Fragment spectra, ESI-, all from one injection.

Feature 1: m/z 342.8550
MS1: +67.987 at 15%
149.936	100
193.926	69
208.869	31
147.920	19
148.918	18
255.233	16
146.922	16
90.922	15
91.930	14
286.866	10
Likely inorganic or metal-containing ion. Confidence 0.80. Retention time: 256 s. Collision energy 21.5.

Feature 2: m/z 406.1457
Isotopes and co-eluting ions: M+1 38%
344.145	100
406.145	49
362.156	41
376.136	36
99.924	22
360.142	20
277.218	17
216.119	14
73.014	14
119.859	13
Mass differences fit CH2O to 376.136, CO2 to 362.156. Retention time: 257 s. Collision energy 21.5.

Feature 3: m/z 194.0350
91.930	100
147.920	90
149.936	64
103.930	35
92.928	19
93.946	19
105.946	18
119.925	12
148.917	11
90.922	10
Likely inorganic or metal-containing ion. Confidence 0.80. The spectrum may be mixed. Retention time: 257 s. Collision energy 21.5.

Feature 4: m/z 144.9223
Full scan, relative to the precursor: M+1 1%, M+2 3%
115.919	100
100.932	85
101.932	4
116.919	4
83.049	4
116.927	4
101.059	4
Likely inorganic or metal-containing ion. Confidence 0.80. Retention time: 257 s. Collision energy 21.5.

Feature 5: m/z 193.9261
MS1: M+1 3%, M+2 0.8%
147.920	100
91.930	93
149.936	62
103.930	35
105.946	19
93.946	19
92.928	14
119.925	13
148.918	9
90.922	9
Likely inorganic or metal-containing ion. Confidence 0.80. Retention time: 258 s. Collision energy 21.5.

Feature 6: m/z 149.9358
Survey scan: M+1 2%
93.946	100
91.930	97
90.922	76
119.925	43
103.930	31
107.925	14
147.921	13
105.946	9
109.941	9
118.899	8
Likely inorganic or metal-containing ion. Confidence 0.80. Retention time: 258 s. Collision energy 21.5.

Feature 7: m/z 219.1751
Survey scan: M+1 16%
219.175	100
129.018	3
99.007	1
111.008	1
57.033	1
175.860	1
Ion formula probably C15H23O-. A better scan would help confirm this. Retention time: 259 s. Collision energy 21.5.

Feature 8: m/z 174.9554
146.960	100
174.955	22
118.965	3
Likely inorganic or metal-containing ion. Confidence 0.80. Retention time: 259 s. Collision energy 21.5.

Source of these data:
Species: Solanum lycopersicum
Instrument: Thermo Q Exactive Plus Orbitrap
Treatment: hypoxia (48 h waterlogging)
Strain: Moneymaker
Material: roots
Method: C30 reversed phase, negative mode
Extract: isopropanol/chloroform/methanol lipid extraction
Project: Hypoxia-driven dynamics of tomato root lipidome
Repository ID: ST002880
